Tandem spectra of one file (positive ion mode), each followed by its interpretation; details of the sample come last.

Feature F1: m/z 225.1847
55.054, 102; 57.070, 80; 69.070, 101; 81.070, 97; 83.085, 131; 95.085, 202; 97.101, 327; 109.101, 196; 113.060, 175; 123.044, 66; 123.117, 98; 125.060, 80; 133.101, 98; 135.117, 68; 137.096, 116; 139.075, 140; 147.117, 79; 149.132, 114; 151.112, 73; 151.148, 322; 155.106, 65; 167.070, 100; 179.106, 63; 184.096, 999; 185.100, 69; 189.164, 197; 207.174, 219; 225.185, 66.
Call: Ion formula C14H25O2+; adduct and structure open. Confidence 1.00. Retention 6.1 min.
Peak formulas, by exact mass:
- 55.054 = C4H7+
- 57.070 = C4H9+
- 69.070 = C5H9+
- 81.070 = C6H9+
- 83.085 = C6H11+
- 95.085 = C7H11+
- 97.101 = C7H13+
- 109.101 = C8H13+
- 113.060 = C6H9O2+
- 123.117 = C9H15+
- 125.060 = C7H9O2+
- 135.117 = C10H15+
- 137.096 = C9H13O+
- 139.075 = C8H11O2+
- 147.117 = C11H15+
- 149.132 = C11H17+
- 151.112 = C10H15O+
- 151.148 = C11H19+
- 155.106 = C9H15O2+
- 189.164 = C14H21+
- 207.174 = C14H23O+
- 225.185 = C14H25O2+ (precursor)

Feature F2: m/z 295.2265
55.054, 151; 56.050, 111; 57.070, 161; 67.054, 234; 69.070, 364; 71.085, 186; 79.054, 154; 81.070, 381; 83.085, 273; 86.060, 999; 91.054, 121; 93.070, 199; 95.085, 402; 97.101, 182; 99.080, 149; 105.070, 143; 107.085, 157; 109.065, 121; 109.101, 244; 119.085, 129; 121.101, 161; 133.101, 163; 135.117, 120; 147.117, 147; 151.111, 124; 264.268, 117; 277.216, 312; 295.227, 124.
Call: Ion formula C18H31O3+; adduct and structure open. Confidence 1.00. Retention 6.1 min.
Peak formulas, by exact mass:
- 55.054 = C4H7+
- 57.070 = C4H9+
- 67.054 = C5H7+
- 69.070 = C5H9+
- 71.085 = C5H11+
- 79.054 = C6H7+
- 81.070 = C6H9+
- 83.085 = C6H11+
- 91.054 = C7H7+
- 93.070 = C7H9+
- 95.085 = C7H11+
- 97.101 = C7H13+
- 99.080 = C6H11O+
- 105.070 = C8H9+
- 107.085 = C8H11+
- 109.065 = C7H9O+
- 109.101 = C8H13+
- 119.085 = C9H11+
- 133.101 = C10H13+
- 135.117 = C10H15+
- 147.117 = C11H15+
- 151.111 = C10H15O+
- 277.216 = C18H29O2+
- 295.227 = C18H31O3+ (precursor)

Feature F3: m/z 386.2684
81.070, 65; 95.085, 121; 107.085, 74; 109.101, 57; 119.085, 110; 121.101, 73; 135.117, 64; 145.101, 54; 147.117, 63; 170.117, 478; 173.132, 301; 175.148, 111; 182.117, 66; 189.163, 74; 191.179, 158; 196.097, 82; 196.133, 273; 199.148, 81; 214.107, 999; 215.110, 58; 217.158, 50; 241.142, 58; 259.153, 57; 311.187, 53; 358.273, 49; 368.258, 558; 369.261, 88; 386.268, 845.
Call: Ion C24H36NO3+, likely [M+H]+ of C24H35NO3; structure open. Confidence 0.90. Retention 6.2 min.
Peak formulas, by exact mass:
- 81.070 = C6H9+
- 95.085 = C7H11+
- 107.085 = C8H11+
- 109.101 = C8H13+
- 119.085 = C9H11+
- 135.117 = C10H15+
- 145.101 = C11H13+
- 147.117 = C11H15+
- 170.117 = C9H16NO2+
- 173.132 = C13H17+
- 175.148 = C13H19+
- 182.117 = C10H16NO2+
- 189.163 = C14H21+
- 191.179 = C14H23+
- 196.097 = C10H14NO3+
- 196.133 = C11H18NO2+
- 199.148 = C15H19+
- 217.158 = C15H21O+
- 358.273 = C23H36NO2+
- 368.258 = C24H34NO2+
- 386.268 = C24H36NO3+ (precursor)

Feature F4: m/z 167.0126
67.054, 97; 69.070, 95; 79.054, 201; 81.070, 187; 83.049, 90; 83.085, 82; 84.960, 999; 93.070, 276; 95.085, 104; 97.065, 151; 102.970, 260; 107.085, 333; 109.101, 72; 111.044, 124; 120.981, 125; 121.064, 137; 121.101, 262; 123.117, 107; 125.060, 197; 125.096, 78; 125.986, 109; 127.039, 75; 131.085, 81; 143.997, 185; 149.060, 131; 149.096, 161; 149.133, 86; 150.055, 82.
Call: Likely calcium adduct ion: CaC5H7N2O2+. This scan alone may not settle the call. Confidence 0.84. Retention 6.2 min.

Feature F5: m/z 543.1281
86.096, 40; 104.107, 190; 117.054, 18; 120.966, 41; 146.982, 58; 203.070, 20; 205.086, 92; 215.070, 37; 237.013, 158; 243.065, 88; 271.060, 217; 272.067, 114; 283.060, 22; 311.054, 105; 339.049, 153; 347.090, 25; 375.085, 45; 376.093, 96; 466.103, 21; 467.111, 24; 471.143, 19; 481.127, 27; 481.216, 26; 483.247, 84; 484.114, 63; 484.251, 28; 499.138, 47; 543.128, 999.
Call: Possibly a dimer of the ion at 272.067. Losses from the precursor: CO2 to 499.138. Low-mass fragments fit 117.054 C5H9O3+, 104.107 C5H14NO+, 86.096 C5H12N+. Often a marker: 104.107 (choline), 86.096 (leucine or isoleucine immonium); isomers are possible. Tentative formulas, best first: C31H19N4O6+ (score 0.19, explains 81%); C28H25ClN2NaO6+ (score 0.11, explains 89%). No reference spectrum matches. Retention 6.2 min.

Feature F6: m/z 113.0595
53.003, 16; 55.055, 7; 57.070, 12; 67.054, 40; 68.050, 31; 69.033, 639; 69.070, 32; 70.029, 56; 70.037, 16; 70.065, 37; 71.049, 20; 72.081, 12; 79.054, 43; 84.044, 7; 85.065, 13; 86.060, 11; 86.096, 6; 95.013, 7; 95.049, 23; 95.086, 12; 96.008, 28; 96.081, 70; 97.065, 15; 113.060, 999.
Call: Tentatively (Hydroxyethyl)methacrylate, C=C(C)C(=O)OCCO (C6H10O3, [M+H-H2O]+). Confidence 0.67. Retention 6.4 min.
Peak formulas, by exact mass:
- 67.054 = C5H7+
- 69.033 = C4H5O+
- 69.070 = C5H9+
- 113.060 = C6H9O2+ (precursor)
Structure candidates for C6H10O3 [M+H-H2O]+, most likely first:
- (Hydroxyethyl)methacrylate, C=C(C)C(=O)OCCO 0.67
- something else 0.33

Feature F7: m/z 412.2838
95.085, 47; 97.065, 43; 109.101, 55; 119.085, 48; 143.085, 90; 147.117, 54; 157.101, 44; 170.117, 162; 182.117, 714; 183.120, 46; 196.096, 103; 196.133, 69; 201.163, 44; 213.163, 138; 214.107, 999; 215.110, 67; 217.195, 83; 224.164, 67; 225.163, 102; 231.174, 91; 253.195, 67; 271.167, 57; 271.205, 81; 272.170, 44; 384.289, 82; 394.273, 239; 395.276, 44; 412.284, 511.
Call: Ion formula C26H38NO3+; adduct and structure open. Likely class: Prenol lipids. Confidence 0.99. Retention 6.4 min.
Peak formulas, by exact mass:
- 95.085 = C7H11+
- 97.065 = C6H9O+
- 109.101 = C8H13+
- 119.085 = C9H11+
- 143.085 = C11H11+
- 147.117 = C11H15+
- 157.101 = C12H13+
- 170.117 = C9H16NO2+
- 182.117 = C10H16NO2+
- 196.096 = C10H14NO3+
- 196.133 = C11H18NO2+
- 201.163 = C15H21+
- 213.163 = C16H21+
- 217.195 = C16H25+
- 224.164 = C13H22NO2+
- 225.163 = C17H21+
- 231.174 = C16H23O+
- 253.195 = C19H25+
- 271.205 = C19H27O+
- 384.289 = C25H38NO2+
- 394.273 = C26H36NO2+
- 412.284 = C26H38NO3+ (precursor)

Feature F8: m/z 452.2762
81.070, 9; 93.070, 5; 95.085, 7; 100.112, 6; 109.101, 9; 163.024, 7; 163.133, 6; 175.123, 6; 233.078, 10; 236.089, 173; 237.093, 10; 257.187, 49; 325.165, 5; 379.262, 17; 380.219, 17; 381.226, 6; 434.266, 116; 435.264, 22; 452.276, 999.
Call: Tentatively Antibiotic PF 1052, CCC(C)C1C(=O)C(=C(O)C2C3C(C)CC(C)CC3C=CC2C2(C)OC2C)C(=O)N1C or a related isomer (C26H39NO4, [M+Na]+). Confidence 0.53. Retention 6.4 min.
Peak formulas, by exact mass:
- 81.070 = C6H9+
- 109.101 = C8H13+
- 233.078 = C11H14NaO4+
- 236.089 = C10H15NNaO4+
- 257.187 = C16H26NaO+
- 379.262 = C26H35O2+
- 380.219 = C22H31NNaO3+
- 434.266 = C26H37NNaO3+
- 452.276 = C26H39NNaO4+ (precursor)
Structure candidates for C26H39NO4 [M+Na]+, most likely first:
- Antibiotic PF 1052, CCC(C)C1C(=O)C(=C(O)C2C3C(C)CC(C)CC3C=CC2C2(C)OC2C)C(=O)N1C 0.53
- C=C(C(C)O)C1C=CC2CC(C)CC(C)C2C1C(O)=C1C(=O)C(C(C)CC)N(C)C1=O 0.04
- Trichobotrysin A, CCC(C)C1C(=O)C(=C(O)C2C3C(C)CCCC3C=C(C)C2C2(C)OC2C)C(=O)N1C 0.04
- something else 0.39

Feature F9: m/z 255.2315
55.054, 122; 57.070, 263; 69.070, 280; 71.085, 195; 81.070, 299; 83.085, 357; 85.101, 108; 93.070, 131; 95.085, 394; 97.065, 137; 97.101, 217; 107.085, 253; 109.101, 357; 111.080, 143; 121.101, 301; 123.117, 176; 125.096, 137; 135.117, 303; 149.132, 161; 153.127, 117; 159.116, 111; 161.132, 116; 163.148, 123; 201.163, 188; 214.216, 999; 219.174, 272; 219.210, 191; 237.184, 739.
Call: Ion formula C16H31O2+; adduct and structure open. Confidence 1.00. Retention 6.4 min.
Peak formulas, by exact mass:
- 55.054 = C4H7+
- 57.070 = C4H9+
- 69.070 = C5H9+
- 71.085 = C5H11+
- 81.070 = C6H9+
- 83.085 = C6H11+
- 85.101 = C6H13+
- 93.070 = C7H9+
- 95.085 = C7H11+
- 97.065 = C6H9O+
- 97.101 = C7H13+
- 107.085 = C8H11+
- 109.101 = C8H13+
- 111.080 = C7H11O+
- 123.117 = C9H15+
- 125.096 = C8H13O+
- 135.117 = C10H15+
- 153.127 = C10H17O+
- 219.210 = C16H27+

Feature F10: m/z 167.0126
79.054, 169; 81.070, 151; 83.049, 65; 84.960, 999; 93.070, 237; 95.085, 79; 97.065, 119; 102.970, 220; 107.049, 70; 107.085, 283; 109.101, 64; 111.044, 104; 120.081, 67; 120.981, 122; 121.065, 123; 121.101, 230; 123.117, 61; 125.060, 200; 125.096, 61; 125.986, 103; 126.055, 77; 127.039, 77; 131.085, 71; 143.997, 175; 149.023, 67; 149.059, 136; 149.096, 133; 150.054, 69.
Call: Reads as inorganic or metal-containing ion. This scan alone may not settle the call. Confidence 0.78. Retention 6.4 min.

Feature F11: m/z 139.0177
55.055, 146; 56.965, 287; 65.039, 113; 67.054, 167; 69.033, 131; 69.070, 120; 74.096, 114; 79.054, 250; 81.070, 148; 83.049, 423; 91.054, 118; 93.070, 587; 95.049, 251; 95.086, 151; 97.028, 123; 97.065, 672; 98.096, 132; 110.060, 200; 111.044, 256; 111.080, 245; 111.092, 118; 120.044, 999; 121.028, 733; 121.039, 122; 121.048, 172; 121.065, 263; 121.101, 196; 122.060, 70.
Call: Likely calcium adduct ion: CaC4H7N2O+. This scan alone may not settle the call. Confidence 0.77. Retention 6.4 min.

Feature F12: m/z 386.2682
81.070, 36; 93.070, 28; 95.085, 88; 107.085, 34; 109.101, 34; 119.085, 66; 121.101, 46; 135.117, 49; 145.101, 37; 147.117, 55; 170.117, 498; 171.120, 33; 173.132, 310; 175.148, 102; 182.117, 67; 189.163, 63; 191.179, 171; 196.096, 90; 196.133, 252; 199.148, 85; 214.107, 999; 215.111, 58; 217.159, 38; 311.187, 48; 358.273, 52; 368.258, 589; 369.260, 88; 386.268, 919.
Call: Ion C24H36NO3+, likely [M+H]+ of C24H35NO3; structure open. Confidence 0.92. Retention 6.5 min.
Peak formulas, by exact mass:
- 95.085 = C7H11+
- 119.085 = C9H11+
- 135.117 = C10H15+
- 147.117 = C11H15+
- 170.117 = C9H16NO2+
- 173.132 = C13H17+
- 175.148 = C13H19+
- 182.117 = C10H16NO2+
- 189.163 = C14H21+
- 191.179 = C14H23+
- 196.096 = C10H14NO3+
- 196.133 = C11H18NO2+
- 199.148 = C15H19+
- 358.273 = C23H36NO2+
- 368.258 = C24H34NO2+
- 386.268 = C24H36NO3+ (precursor)

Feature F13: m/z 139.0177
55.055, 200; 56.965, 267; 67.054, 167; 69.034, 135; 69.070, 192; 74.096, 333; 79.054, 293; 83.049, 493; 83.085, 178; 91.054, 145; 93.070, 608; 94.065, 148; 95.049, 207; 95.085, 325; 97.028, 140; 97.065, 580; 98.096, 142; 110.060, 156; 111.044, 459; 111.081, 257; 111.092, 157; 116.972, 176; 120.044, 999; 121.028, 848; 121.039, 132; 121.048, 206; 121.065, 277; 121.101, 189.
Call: Likely calcium adduct ion: CaC4H7N2O+. This scan alone may not settle the call. Confidence 0.77. Retention 6.6 min.

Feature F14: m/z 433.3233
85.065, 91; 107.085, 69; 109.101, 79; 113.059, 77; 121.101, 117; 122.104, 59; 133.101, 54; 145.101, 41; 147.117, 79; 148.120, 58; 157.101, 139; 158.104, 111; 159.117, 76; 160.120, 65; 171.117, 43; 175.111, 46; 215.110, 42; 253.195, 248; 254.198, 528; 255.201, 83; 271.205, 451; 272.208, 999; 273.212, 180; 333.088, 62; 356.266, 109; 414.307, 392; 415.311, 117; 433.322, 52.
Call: Low-mass fragments fit 159.117 C12H15+, 157.101 C12H13+, 147.117 C11H15+, 133.101 C10H13+, 113.059 C6H9O2+, 109.101 C8H13+, 107.085 C8H11+, 85.065 C5H9O+. Formula: undetermined. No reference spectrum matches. Retention 6.6 min.

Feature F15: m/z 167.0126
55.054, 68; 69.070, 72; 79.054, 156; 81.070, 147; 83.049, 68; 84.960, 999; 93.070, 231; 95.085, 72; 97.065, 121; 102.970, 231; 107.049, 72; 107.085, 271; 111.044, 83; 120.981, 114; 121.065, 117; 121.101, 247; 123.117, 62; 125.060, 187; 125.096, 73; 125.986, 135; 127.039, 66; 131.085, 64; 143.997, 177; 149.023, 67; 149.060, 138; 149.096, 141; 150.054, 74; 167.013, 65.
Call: Likely calcium adduct ion: CaC5H7N2O2+. This scan alone may not settle the call. Confidence 0.84. Retention 6.7 min.

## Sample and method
Organism or sample type: Alternaria
MS platform: Q Exactive
Preparation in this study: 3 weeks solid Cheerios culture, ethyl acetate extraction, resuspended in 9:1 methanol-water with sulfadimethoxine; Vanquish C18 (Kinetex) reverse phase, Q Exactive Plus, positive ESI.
Material: fungal culture extract
Method: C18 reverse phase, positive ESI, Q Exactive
Time: 3 weeks
Extract: ethyl acetate
Data set: Chemical and Genetic Fungal Diversity
Tags: LCMS, ALTERNARIA
